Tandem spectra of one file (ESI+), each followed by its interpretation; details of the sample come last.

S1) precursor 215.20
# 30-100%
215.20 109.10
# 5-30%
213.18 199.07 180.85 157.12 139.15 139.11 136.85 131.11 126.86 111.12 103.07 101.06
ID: Best ion formula, uncertain: C13H27O2+. A better scan would help confirm this. Eluted at 6.7 min.

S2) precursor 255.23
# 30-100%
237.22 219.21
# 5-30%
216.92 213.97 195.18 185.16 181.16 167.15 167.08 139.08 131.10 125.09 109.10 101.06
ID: The ion is C16H31O2+. Eluted at 1.1 min.

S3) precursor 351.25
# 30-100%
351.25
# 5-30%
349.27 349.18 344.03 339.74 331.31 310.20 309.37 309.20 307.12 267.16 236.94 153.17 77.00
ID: Best ion formula, uncertain: C19H36NaO4+. This ion alone may not settle the call. Eluted at 6.9 min.

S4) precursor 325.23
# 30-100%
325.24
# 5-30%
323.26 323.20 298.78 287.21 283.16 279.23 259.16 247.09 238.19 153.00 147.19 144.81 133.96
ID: The ion is C17H34NaO4+. This ion alone may not settle the call. Eluted at 6.7 min.

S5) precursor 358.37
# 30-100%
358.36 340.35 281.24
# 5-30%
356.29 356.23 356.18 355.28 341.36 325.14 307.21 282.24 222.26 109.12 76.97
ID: Best ion formula, uncertain: C22H48NO2+. A better scan would help confirm this. Eluted at 6.8 min.

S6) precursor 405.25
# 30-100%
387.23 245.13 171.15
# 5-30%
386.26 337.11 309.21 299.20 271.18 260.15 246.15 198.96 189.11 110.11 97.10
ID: Best ion formula, uncertain: C21H35F2O5+. A better scan would help confirm this. Eluted at 4.3 min.

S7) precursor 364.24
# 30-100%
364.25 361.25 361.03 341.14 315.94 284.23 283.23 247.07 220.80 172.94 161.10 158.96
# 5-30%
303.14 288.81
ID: Best ion formula, uncertain: C19H35NNaO4+. This ion alone may not settle the call. Eluted at 5.8 min.

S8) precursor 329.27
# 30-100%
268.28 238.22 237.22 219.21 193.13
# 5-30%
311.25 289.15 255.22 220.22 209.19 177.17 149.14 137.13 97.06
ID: Best ion formula, uncertain: C19H37O4+. A better scan would help confirm this. Eluted at 6.9 min.

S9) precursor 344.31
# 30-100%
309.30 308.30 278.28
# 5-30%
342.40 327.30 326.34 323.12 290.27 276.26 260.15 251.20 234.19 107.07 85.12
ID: Best ion formula, uncertain: C20H42NO3+. Eluted at 5.5 min.

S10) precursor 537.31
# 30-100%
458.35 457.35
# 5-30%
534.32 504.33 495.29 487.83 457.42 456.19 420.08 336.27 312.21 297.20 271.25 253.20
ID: Best ion formula, uncertain: C24H50NaO9S+. This ion alone may not settle the call. Eluted at 7.3 min.

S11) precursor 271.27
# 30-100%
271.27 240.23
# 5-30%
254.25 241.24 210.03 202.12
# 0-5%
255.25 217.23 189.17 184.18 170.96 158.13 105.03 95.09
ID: Tentatively putrescine-C12:0, CCCCCCCCCCCC(=O)NCCCCN or a related isomer (C16H34N2O, [M+H]+). Eluted at 4.8 min.

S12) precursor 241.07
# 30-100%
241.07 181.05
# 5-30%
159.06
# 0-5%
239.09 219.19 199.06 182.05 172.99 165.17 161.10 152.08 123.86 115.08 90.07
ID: Tentatively triacetin, CC(=O)OCC(COC(C)=O)OC(C)=O (C9H14O6, [M+Na]+). Eluted at 3.1 min.
Candidates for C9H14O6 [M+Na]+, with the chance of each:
triacetin, CC(=O)OCC(COC(C)=O)OC(C)=O: 0.58
dimethyl 3-acetyloxypentanedioate, COC(=O)CC(CC(=O)OC)OC(C)=O: 0.05
other: 0.37

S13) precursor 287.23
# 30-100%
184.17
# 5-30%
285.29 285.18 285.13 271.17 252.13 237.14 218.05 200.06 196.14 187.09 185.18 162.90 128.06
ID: Best ion formula, uncertain: C15H31N2O3+. A better scan would help confirm this. Eluted at 3.4 min.

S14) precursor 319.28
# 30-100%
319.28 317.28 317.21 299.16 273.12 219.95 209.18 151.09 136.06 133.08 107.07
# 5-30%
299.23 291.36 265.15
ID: Best ion formula, uncertain: C18H39O4+. A better scan would help confirm this. Eluted at 6.3 min.

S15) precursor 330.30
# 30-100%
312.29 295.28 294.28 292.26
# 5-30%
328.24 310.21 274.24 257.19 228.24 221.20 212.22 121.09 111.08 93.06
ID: Best ion formula, uncertain: C19H40NO3+. A better scan would help confirm this. Eluted at 5.3 min.

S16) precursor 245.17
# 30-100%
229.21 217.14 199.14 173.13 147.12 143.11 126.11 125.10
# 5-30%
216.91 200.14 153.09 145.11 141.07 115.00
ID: Best ion formula, uncertain: C13H25O4+. A better scan would help confirm this. Eluted at 5.8 min.

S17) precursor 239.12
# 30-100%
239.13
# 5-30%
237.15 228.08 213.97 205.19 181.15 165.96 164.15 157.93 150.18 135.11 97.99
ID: Best ion formula, uncertain: C11H20NaO4+. This ion alone may not settle the call. Eluted at 4.4 min.

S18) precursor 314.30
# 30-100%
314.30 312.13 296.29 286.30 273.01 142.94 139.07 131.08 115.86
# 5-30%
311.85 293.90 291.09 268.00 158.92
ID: Best ion formula, uncertain: C19H40NO2+. A better scan would help confirm this. Eluted at 5.7 min.

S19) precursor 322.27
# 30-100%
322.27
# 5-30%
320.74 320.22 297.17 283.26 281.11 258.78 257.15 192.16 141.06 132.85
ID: Best ion formula, uncertain: C18H37NNaO2+. This ion alone may not settle the call. Eluted at 6.9 min.

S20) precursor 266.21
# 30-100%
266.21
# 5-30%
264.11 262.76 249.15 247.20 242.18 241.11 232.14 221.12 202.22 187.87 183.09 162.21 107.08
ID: Best ion formula, uncertain: C14H29NNaO2+. This ion alone may not settle the call. Eluted at 5.5 min.

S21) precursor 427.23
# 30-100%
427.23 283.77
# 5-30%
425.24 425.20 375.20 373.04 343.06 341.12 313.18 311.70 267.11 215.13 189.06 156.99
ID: Best ion formula, uncertain: C21H34F2NaO5+. This ion alone may not settle the call. Eluted at 4.3 min.

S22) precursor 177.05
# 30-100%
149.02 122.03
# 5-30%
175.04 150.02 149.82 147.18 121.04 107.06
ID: Best ion formula, uncertain: C10H9O3+. A better scan would help confirm this. Eluted at 4.8 min.

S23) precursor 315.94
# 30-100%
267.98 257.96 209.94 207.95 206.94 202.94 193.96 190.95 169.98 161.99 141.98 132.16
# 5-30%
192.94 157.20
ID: Likely inorganic or metal-containing ion. Eluted at 4.4 min.

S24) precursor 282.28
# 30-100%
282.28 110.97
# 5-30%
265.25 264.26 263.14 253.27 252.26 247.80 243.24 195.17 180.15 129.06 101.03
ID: Best ion formula, uncertain: C18H36NO+. This ion alone may not settle the call. Eluted at 5.6 min.

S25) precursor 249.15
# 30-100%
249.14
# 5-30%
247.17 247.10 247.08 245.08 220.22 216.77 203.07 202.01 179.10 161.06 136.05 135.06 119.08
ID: Best ion formula, uncertain: C13H22NaO3+. This ion alone may not settle the call. Eluted at 5.4 min.

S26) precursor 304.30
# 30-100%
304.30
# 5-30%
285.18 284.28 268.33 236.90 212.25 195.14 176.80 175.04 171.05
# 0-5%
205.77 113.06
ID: Best ion formula, uncertain: C21H38N+. A better scan would help confirm this. Eluted at 5.9 min.

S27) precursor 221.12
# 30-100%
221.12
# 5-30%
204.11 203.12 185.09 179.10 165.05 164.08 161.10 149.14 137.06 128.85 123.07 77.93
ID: Best ion formula, uncertain: C13H17O3+. A better scan would help confirm this. Eluted at 6.1 min.

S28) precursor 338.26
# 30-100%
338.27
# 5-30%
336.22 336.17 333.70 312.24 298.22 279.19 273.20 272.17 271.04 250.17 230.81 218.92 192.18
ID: Best ion formula, uncertain: C18H37NNaO3+. This ion alone may not settle the call. Eluted at 5.0 min.

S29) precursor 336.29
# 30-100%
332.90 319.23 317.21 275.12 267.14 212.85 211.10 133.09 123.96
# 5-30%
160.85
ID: Best ion formula, uncertain: C19H39NNaO2+. This ion alone may not settle the call. Eluted at 5.9 min.

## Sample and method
Sample origin: Homo sapiens
Acquired on: maXis
Preparation in this study: Skin swabs extracted in 50% ethanol, analysed by LC-MS/MS on a Bruker maXis qTOF.
Material: facial skin swab
Time: day 7
Data set: 3D molecular analysis of skin surface Time Course -man-Face. MS/MS Data
